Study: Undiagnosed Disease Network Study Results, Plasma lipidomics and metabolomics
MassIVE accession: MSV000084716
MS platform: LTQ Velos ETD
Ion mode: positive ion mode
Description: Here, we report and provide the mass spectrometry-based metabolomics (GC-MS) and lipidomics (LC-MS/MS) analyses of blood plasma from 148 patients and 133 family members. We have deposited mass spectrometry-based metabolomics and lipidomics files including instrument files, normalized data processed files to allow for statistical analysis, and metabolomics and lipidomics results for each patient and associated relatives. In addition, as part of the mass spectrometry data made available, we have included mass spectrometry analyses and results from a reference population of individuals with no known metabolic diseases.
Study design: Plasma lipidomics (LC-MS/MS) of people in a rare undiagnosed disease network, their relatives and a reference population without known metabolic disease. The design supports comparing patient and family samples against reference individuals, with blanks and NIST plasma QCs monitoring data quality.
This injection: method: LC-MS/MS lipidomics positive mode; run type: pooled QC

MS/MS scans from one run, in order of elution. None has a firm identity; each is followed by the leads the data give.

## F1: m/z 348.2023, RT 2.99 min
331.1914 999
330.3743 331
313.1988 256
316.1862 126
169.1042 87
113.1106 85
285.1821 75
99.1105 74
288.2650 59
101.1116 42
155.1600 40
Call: Ion formula probably C16H30NO7+. A better scan would help confirm this.

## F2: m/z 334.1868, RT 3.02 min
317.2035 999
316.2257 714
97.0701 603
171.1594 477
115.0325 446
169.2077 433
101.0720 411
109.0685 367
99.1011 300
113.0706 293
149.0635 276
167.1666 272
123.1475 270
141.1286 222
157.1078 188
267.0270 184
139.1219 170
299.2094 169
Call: Ion formula probably C15H28NO7+. A better scan would help confirm this. Much of the strong signal is not assigned to this ion.

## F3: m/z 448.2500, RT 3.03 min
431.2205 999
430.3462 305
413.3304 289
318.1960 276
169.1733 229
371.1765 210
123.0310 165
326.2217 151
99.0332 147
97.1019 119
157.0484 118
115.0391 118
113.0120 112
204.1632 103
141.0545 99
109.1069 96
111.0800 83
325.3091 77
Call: By mass alone: 115.0391 C5H7O3+, 97.1019 C7H13+. No confident formula. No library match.

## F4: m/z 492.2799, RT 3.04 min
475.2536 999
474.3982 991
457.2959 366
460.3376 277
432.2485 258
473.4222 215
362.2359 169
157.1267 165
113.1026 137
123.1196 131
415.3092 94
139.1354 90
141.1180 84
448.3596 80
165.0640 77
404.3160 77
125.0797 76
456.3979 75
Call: Ion formula C23H42NO10+; adduct and structure open. A better scan would help confirm this.

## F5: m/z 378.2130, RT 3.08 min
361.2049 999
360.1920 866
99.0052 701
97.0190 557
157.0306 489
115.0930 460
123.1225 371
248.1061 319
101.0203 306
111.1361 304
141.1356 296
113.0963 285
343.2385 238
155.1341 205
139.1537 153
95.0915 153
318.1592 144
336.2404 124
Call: Ion formula probably C17H32NO8+. A better scan would help confirm this. Much of the strong signal is not assigned to this ion.

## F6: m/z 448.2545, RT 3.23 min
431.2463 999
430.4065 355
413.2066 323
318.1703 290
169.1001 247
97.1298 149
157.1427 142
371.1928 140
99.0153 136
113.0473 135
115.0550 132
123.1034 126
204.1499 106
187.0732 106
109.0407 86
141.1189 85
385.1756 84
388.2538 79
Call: Ion formula probably C21H38NO9+. A better scan would help confirm this.

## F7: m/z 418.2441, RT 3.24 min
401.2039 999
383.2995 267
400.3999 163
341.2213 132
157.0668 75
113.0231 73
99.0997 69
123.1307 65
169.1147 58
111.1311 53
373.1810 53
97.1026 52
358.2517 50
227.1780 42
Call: Ion formula C20H36NO8+; adduct and structure open. A better scan would help confirm this.

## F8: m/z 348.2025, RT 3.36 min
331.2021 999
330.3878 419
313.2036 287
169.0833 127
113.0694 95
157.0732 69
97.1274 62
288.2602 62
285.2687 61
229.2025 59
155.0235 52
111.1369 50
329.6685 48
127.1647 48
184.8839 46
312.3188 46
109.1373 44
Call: Ion formula probably C16H30NO7+. A better scan would help confirm this.

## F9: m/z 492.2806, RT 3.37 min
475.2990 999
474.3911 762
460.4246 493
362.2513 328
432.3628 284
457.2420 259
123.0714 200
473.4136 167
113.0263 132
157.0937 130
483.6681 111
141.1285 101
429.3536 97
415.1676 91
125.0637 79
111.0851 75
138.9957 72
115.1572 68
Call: Ion formula C23H42NO10+; adduct and structure open. A better scan would help confirm this.

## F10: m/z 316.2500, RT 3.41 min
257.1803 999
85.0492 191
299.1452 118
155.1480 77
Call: Ion formula probably C17H34NO4+. A better scan would help confirm this.

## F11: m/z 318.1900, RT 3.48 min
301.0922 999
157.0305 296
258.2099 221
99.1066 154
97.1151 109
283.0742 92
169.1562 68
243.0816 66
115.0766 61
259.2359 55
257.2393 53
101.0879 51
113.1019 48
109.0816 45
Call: Ion formula C15H28NO6+; adduct and structure open. A better scan would help confirm this.

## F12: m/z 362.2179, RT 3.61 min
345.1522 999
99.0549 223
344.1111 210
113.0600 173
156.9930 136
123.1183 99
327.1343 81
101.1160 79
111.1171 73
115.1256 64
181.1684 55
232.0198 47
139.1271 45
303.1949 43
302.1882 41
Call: Ion formula C17H32NO7+; adduct and structure open. A better scan would help confirm this. Much of the strong signal is not assigned to this ion.

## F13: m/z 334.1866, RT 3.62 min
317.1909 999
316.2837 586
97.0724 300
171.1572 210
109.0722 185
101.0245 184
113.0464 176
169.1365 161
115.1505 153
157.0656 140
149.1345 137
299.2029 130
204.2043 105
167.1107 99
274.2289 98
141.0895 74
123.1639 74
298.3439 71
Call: Ion formula C15H28NO7+; adduct and structure open. A better scan would help confirm this.

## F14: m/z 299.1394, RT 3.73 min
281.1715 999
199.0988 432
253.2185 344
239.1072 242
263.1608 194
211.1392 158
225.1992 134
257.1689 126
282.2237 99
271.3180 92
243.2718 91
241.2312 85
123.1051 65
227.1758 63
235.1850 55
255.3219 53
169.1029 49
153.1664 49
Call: Ion formula probably C17H19N2O3+.

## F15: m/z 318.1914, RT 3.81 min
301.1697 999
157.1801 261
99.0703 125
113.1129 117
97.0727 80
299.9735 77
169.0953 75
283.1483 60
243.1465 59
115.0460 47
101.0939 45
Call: Ion formula probably C15H28NO6+. A better scan would help confirm this. Much of the strong signal is not assigned to this ion.

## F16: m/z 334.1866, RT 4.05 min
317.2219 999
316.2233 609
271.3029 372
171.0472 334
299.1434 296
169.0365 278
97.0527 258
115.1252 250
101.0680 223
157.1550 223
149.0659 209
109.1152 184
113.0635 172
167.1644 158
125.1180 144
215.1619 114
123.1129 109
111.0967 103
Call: Ion formula C15H28NO7+; adduct and structure open. A better scan would help confirm this. Much of the strong signal is not assigned to this ion.

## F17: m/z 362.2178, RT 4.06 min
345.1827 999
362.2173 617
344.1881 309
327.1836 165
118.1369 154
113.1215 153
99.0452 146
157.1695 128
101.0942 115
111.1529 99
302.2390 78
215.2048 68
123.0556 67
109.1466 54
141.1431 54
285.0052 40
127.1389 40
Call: Ion formula C17H32NO7+; adduct and structure open. A better scan would help confirm this.

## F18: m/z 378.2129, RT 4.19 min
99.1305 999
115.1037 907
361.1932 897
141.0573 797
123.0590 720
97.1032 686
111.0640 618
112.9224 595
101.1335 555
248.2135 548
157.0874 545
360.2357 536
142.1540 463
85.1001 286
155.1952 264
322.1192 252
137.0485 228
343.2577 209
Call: Ion formula probably C17H32NO8+. A better scan would help confirm this.

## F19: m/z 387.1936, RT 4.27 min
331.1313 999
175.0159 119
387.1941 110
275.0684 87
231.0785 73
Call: Neutral losses: C4H8 to 331.1313. Tentative formulas, best first: C19H32O6P+ 0.37. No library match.

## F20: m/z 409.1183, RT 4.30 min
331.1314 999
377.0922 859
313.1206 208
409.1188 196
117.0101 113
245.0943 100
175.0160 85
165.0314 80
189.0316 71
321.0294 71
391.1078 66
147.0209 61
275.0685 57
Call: Likely metal adduct ion.

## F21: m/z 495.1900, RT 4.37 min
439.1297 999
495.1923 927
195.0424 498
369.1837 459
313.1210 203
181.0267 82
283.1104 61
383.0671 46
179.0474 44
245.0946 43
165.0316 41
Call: Tentative formulas, best first: C21H37O9P2+ 0.57. Top candidate: [M+H]+ of C21H36O9P2. If C21H37O9P2+: main product ions: 439.1297 C17H29O9P2+, 383.0671 C13H21O9P2+, 369.1837 C19H30O5P+, 313.1210 C15H22O5P+, 283.1104 C14H20O4P+, 245.0946 C11H18O4P+, 195.0424 C6H12O5P+, 181.0267 C5H10O5P+, 179.0474 C6H12O4P+, 165.0316 C5H10O4P+. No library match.

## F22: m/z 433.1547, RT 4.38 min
433.1553 999 C19H31O7P2+ precursor
377.0925 655 C15H23O7P2+ loss of C4H8
321.0297 299 C11H15O7P2+
117.0103 291
147.0211 157 C5H8O3P+
244.9983 61 C5H11O7P2+
347.0818 58 C14H21O6P2+ loss of C5H10O
165.0316 48 C5H10O4P+
175.0161 47 C6H8O4P+
Call: Ion formula probably C19H31O7P2+.
Candidates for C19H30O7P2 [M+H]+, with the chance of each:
  CC(C)(C)c1ccc(OP2(=O)OCC3(COP(=O)(O)C3)CO2)c(C(C)(C)C)c1 (in silico): 16%
  none of these: 84%

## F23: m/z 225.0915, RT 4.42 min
197.0966 999 C14H13O+ loss of CO
225.0916 423 C15H13O2+ precursor
165.0703 239 C13H9+ loss of C2H4O2
105.0336 82 C7H5O+
Call: Tentatively methyl 2-hydroxy-2,2-diphenylacetate, COC(=O)C(O)(c1ccccc1)c1ccccc1 (C15H14O3, [M+H-H2O]+).
Candidates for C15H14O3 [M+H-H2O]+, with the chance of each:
  methyl 2-hydroxy-2,2-diphenylacetate, COC(=O)C(O)(c1ccccc1)c1ccccc1: 69%
  none of these: 31%

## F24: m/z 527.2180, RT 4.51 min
227.0686 999 C7H16O6P+
401.2098 896 C20H34O6P+
127.0158 621 C2H8O4P+
245.0944 536 C11H18O4P+
241.0632 241 C11H14O4P+
189.0316 206 C7H10O4P+
197.0580 182 C6H14O5P+
179.0473 104 C6H12O4P+
101.0598 45 C5H9O2+
Call: Ion C22H41O10P2+, likely [M+H]+ of C22H40O10P2; structure open.
Candidates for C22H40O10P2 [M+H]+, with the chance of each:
  COP(=O)(OC)OCC(CO)(CO)COP(=O)(OC)Oc1ccc(C(C)(C)C)cc1C(C)(C)C (in silico): 14%
  none of these: 86%

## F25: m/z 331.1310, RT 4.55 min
331.1317 999 C15H24O6P+ precursor
175.0161 630 C6H8O4P+
231.0788 201 C10H16O4P+
275.0687 191 C11H16O6P+ loss of C4H8
101.0599 58 C5H9O2+
227.0477 55 C10H12O4P+
Call: Ion formula probably C15H24O6P+.
Candidates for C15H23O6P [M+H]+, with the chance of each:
  CCCCOP(=O)(OCC1(CO)COC1)Oc1ccccc1 (in silico): 15%
  none of these: 85%
